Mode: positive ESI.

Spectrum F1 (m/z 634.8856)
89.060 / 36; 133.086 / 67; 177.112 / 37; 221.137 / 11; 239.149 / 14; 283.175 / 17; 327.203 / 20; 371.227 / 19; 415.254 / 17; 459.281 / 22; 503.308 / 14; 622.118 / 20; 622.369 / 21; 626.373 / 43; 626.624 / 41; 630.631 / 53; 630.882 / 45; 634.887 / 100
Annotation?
Fragments with one fitting formula: 89.060 C4H9O2+. Commonly read as 89.060 (polyethylene glycol unit), though other structures fit. RT 18 s.

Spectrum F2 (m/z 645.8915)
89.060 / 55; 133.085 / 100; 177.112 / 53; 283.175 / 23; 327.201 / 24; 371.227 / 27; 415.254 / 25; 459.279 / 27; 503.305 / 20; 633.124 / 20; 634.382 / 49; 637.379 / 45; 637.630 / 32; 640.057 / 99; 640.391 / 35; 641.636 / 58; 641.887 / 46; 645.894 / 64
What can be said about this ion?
Fragments with one fitting formula: 89.060 C4H9O2+. Commonly read as 89.060 (polyethylene glycol unit), though other structures fit. RT 18 s.

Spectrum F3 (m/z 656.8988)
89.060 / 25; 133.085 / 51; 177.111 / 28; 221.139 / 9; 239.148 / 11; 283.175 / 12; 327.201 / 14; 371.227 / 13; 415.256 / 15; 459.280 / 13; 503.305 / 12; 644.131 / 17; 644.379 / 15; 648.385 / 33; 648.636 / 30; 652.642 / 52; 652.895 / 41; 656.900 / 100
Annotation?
Fragments with one fitting formula: 89.060 C4H9O2+. Commonly read as 89.060 (polyethylene glycol unit), though other structures fit. RT 18 s.

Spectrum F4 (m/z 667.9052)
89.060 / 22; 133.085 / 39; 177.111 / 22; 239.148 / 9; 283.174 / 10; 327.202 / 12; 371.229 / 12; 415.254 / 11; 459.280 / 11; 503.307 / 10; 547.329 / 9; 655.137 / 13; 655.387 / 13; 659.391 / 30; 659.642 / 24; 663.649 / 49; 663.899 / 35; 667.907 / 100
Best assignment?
Fragments with one fitting formula: 89.060 C4H9O2+. Commonly read as 89.060 (polyethylene glycol unit), though other structures fit. RT 18 s.

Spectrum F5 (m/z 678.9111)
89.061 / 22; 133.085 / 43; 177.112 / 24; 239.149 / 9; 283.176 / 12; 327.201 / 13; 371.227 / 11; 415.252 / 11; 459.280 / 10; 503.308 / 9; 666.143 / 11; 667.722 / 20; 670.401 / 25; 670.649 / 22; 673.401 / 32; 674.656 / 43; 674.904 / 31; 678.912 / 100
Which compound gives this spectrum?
Fragments with one fitting formula: 89.061 C4H9O2+. Commonly read as 89.061 (polyethylene glycol unit), though other structures fit. RT 18 s.

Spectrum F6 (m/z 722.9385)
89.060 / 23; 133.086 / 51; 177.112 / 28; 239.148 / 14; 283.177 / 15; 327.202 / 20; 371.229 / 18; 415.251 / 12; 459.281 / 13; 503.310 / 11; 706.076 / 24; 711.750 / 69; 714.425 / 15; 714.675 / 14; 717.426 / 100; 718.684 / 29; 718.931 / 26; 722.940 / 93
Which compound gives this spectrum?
Fragments with one fitting formula: 89.060 C4H9O2+. Commonly read as 89.060 (polyethylene glycol unit), though other structures fit. RT 19 s.

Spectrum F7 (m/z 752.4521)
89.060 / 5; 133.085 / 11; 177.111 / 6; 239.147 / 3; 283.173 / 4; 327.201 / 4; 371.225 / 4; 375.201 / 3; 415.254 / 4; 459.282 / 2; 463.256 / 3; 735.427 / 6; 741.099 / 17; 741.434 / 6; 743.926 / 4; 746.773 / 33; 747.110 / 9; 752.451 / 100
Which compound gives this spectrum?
Precursor loses NH3 to 735.427. Fragments with one fitting formula: 89.060 C4H9O2+. Commonly read as 89.060 (polyethylene glycol unit), though other structures fit. RT 19 s.

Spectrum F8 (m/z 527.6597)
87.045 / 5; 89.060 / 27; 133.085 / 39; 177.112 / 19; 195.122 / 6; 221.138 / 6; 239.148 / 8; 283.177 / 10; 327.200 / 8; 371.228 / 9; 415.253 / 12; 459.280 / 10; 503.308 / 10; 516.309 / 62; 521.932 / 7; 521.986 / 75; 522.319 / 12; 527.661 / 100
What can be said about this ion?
Fragments with one fitting formula: 89.060 C4H9O2+, 87.045 C4H7O2+. Commonly read as 89.060 (polyethylene glycol unit), though other structures fit. RT 20 s.

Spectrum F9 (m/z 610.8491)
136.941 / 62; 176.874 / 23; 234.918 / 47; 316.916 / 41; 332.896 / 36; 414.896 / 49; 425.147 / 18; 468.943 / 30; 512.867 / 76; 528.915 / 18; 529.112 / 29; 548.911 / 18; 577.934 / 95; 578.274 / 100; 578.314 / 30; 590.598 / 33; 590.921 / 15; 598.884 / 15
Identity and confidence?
Reads as inorganic or metal-containing ion. A better scan would help confirm this. RT 27 s.

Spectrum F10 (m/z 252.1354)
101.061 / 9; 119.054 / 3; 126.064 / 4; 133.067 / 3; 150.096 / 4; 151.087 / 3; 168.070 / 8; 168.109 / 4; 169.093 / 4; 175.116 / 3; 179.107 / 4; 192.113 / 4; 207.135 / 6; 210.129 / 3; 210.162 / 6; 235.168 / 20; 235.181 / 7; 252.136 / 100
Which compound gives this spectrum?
Precursor loses C2H4O2 to 192.113. Fragments with one fitting formula: 101.061 C5H9O2+. RT 28 s.

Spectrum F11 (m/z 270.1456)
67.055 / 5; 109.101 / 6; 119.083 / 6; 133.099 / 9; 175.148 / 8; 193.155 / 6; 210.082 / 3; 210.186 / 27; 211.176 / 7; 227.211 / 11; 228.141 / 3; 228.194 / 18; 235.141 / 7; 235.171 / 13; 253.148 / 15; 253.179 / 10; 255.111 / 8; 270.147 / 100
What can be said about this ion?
Fragments with one fitting formula: 109.101 C8H13+, 67.055 C5H7+. RT 28 s.

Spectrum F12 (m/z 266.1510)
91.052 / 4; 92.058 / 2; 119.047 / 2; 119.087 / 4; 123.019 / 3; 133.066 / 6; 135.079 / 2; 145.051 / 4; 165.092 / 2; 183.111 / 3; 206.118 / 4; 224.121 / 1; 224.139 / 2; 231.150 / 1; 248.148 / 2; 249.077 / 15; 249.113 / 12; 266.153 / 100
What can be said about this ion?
Tentative composition C13H25KNO2+. Another ion of the same compound would help confirm this. RT 31 s.

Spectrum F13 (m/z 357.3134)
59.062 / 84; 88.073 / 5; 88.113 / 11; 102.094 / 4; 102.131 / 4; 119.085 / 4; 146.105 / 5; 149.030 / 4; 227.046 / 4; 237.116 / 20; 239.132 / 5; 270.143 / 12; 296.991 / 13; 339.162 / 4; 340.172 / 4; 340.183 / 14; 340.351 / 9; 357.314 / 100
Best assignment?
Tentative composition C20H41N2O3+. Another ion of the same compound would help confirm this. RT 56 s.

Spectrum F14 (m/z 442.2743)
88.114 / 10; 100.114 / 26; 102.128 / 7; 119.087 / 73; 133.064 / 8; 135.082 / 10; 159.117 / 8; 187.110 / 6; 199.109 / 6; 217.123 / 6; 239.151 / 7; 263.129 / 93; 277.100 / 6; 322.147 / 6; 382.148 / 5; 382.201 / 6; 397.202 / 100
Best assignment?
Fragments with one fitting formula: 159.117 C12H15+, 119.087 C9H11+, 102.128 C6H16N+. RT 57 s.

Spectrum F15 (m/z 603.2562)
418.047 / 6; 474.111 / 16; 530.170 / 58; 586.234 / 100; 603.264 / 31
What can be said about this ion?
Ranked ion formulas (unconfirmed): C32H39F3N2O4P+, score 0.14. RT 58 s.

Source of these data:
Species: Rattus norvegicus
Sample: time: 4 week of age; sex: Male; strain: high capacity runner (HCR); treatment: untrained control; method: RP LC-QTOF; material: plasma
Title: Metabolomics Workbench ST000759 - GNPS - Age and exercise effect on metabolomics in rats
